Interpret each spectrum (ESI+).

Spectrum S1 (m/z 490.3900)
83.085:79[C6H11+] 100.112:645[C6H14N+] 313.272:124[C19H37O3+] 391.285:40[C24H39O4+] 455.332:329 490.389:999[C30H52NO4+ (precursor)]
Ion C30H52NO4+, likely [M+H]+ of C30H51NO4; structure open. Likely class: Steroids and steroid derivatives. (p = 0.74). Retention 3.5 min.

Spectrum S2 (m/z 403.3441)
95.085:48[C7H11+] 119.071:40 267.276:94 298.984:43 385.330:999[C23H45O4+]
[M+H]+ of C23H46O5; a weak lead is [3-hydroxy-2,2-bis(hydroxymethyl)propyl] octadecanoate, CCCCCCCCCCCCCCCCCC(=O)OCC(CO)(CO)CO or something close to it. Likely class: Fatty Acyls. (p = 0.51). Retention 3.5 min.
Chance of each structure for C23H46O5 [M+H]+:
- [3-hydroxy-2,2-bis(hydroxymethyl)propyl] octadecanoate, CCCCCCCCCCCCCCCCCC(=O)OCC(CO)(CO)CO 22%
- CC(CCC(C(=O)OCC(CO)(CO)CO)C(C)CC(C)(C)C)CC(C)(C)C 6%
- not listed 72%

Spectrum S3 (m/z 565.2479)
201.165:13 215.142:91[C15H19O+] 223.054:124 279.112:123[C8H25O6P2+] 297.124:16[C15H22O4P+] 321.025:17 377.086:27 453.123:108[C21H27O7P2+] 478.194:25 478.212:41 509.160:21 509.183:303[C25H35O7P2+] 565.248:999[C29H43O7P2+ (precursor)]
Best ion formula, uncertain: C29H43O7P2+. (p = 0.58). Retention 3.5 min.

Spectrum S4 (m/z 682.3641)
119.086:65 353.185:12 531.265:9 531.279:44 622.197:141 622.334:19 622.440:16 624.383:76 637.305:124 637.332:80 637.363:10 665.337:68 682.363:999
Mass differences fit NH3 to 665.337, C2H7N to 637.305. Fragments with one fitting formula: 119.086 C9H11+. Retention 3.5 min.

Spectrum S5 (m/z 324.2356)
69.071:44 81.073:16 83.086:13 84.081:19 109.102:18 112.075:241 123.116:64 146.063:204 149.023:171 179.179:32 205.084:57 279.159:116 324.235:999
Fragments with one fitting formula: 123.116 C9H15+, 84.081 C5H10N+, 83.086 C6H11+. Retention 3.5 min.

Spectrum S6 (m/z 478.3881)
88.076:83[C4H10NO+] 88.113:999[C5H14N+] 478.389:484[C29H52NO4+ (precursor)]
Best ion formula, uncertain: C29H52NO4+. (p = 0.87). Retention 3.5 min.

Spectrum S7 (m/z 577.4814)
119.085:68[C9H11+] 291.229:25 391.357:166[C26H47O2+] 405.371:49[C27H49O2+] 413.267:34 435.345:51[C27H47O4+] 449.359:22[C28H49O4+] 463.371:23 517.354:32 523.447:81[C36H59O2+] 532.276:185 541.457:106 559.470:540[C36H63O4+] 560.471:42 577.480:999[C36H65O5+ (precursor)]
Best ion formula, uncertain: C36H65O5+. (p = 0.56). Retention 3.6 min.

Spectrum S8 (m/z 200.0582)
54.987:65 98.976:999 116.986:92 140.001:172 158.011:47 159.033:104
Probably not a sample metabolite as such: calcium adduct ion, CaC7H14NO3+. (p = 0.58). Retention 3.6 min.

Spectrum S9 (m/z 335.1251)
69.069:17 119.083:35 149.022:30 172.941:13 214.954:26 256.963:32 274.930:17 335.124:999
Best ion formula, uncertain: C19H20NaO4+. Retention 3.6 min.

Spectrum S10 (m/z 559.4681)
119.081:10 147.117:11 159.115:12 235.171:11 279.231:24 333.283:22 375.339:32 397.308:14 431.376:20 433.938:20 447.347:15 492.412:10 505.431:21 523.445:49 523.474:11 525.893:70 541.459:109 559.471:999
Best ion formula, uncertain: C36H63O4+. A better scan would help confirm this. Retention 3.6 min.

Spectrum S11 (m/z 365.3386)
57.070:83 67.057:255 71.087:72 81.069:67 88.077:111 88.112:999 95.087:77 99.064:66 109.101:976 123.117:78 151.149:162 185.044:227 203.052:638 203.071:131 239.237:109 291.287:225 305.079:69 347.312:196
Best ion formula, uncertain: C24H45O2+. This ion alone may not settle the call. Retention 3.7 min.

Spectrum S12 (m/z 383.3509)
57.073:62 67.056:153 95.085:61[C7H11+] 109.101:999[C8H13+] 127.112:205[C8H15O+] 239.235:97 301.140:797 323.223:59 365.307:40 365.343:185[C24H45O2+] 383.350:780[C24H47O3+ (precursor)]
Best ion formula, uncertain: C24H47O3+. (p = 0.81). Retention 3.7 min.
Chance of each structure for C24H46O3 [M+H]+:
- CCC=CCC(O)CCOC(=O)CCCCCCCCCCCCCCC (in silico) 4%
- 4-(oxolan-2-yl)butan-2-yl hexadecanoate, CCCCCCCCCCCCCCCC(=O)OC(C)CCC1CCCO1 4%
- CCCCCCCCCCCCCCCC(=O)OC1CCC(C)OC1(C)C (in silico) 3%
- not listed 89%

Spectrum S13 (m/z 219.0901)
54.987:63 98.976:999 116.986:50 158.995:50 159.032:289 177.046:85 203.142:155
Reads as metal adduct ion. (p = 0.71). Retention 3.7 min.

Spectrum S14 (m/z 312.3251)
60.083:38 71.091:13 91.055:79 102.093:14 149.023:104 183.103:16 205.083:24 256.263:299[C16H34NO+] 295.195:15 295.221:15 312.327:999[C20H42NO+ (precursor)]
Best ion formula, uncertain: C20H42NO+. (p = 0.79). Retention 3.7 min.

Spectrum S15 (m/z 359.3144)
69.073:71 111.119:81 163.075:63 256.967:55 257.967:55 267.269:253[C18H35O+] 298.954:176 299.141:103 299.316:44 301.138:44 341.306:999[C21H41O3+] 341.364:47 342.095:189 359.315:342[C21H43O4+ (precursor)]
Likely the lipid MG 18:0 (C21H42O4, [M+H]+). (p = 0.71). Retention 3.7 min.

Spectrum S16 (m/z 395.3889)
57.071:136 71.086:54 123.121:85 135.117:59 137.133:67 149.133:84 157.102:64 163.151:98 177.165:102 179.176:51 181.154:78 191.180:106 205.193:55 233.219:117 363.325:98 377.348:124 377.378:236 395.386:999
Best ion formula, uncertain: C26H51O2+. A better scan would help confirm this. Retention 3.7 min.

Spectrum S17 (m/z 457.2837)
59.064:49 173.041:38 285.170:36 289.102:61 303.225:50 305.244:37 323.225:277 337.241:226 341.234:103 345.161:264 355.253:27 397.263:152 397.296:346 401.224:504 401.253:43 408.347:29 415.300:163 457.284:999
Mass differences fit C4H8 to 401.224, C2H4O2 to 397.263. Retention 3.7 min.

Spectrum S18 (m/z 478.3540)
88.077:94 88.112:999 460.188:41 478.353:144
Fragments with one fitting formula: 88.112 C5H14N+. Formula candidates: C25H52NO5S+ (55% of fragment height). Retention 3.8 min.

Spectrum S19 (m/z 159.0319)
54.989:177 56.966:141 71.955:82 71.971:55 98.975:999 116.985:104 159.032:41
Reads as inorganic or metal-containing ion. (p = 0.80). Retention 3.8 min.

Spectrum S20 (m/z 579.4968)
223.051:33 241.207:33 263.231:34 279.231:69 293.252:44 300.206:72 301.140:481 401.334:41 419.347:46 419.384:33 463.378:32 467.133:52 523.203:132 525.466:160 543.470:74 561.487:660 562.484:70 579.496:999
Mass differences fit H2O to 561.487, 3 H2O to 525.466. Retention 3.9 min.

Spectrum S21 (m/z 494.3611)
102.127:14[C6H16N+] 283.260:12 293.185:14[C14H30O4P+] 322.345:276[C22H44N+] 340.355:116[C22H46NO+] 420.325:28[C22H47NO4P+] 421.235:12 434.156:15 476.230:46 476.347:106[C25H51NO5P+] 477.302:30 477.414:29 494.358:999[C25H53NO6P+ (precursor)]
Likely the lipid LPE O-20:1 (C25H52NO6P, [M+H]+). (p = 0.86). Retention 3.9 min.

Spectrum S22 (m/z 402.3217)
69.073:23 88.118:39 109.103:22 128.052:20 135.082:24 159.116:21[C12H15+] 179.107:65[C11H15O2+] 205.190:36 225.165:25 267.267:23[C18H35O+] 280.927:28 283.262:455[C18H35O2+] 313.299:30 340.356:160 385.204:46 385.295:239[C22H41O5+] 385.331:150 402.322:999[C22H44NO5+ (precursor)]
Best ion formula, uncertain: C22H44NO5+. (p = 0.69). Retention 4.0 min.

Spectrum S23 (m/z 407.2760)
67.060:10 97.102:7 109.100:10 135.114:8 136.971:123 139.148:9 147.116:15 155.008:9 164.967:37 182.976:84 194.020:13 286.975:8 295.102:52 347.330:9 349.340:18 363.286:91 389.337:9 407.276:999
Mass differences fit CO2 to 363.286. Fragments with one fitting formula: 147.116 C11H15+, 139.148 C10H19+. Retention 4.0 min.

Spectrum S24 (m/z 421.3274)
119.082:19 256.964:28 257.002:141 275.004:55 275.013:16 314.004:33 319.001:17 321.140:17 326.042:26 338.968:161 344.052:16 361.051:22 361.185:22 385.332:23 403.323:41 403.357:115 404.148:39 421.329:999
Best ion formula, uncertain: C24H46NaO4+. This ion alone may not settle the call. Retention 4.0 min.

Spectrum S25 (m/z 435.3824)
95.094:25 135.118:30[C10H15+] 145.099:25 149.019:25 165.033:65 183.038:86 185.116:46 229.000:103 247.244:33 249.183:33[C16H25O2+] 319.293:37 374.929:34 389.378:93[C27H49O+] 399.361:115[C28H47O+] 417.370:624[C28H49O2+] 435.380:999[C28H51O3+ (precursor)]
Best ion formula, uncertain: C28H51O3+. (p = 0.89). Retention 4.0 min.
Chance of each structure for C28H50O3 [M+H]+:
- CC(=CCCC(C)CCCC(C)CCC1=CCC(C)C(C)C1O)CCCC(C)C(=O)O 10%
- CCCCCC=CCC=CCCCCCCCC(O)CC1OC(=O)C1CCCCCC 4%
- CC(C)CCCC(C)C1CCC2(C)C3CCC4(O)OC(C)(O)CCC4(C)C3CCC12C 4%
- not listed 82%

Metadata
Species: Homo sapiens
Study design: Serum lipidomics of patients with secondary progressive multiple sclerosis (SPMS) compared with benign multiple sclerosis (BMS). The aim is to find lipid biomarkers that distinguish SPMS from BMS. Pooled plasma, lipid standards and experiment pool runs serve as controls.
Preparation in this study: Serum lipid extraction.
This injection: method: LC-QTOF positive mode; material: serum; clinical group: secondary progressive multiple sclerosis
Project: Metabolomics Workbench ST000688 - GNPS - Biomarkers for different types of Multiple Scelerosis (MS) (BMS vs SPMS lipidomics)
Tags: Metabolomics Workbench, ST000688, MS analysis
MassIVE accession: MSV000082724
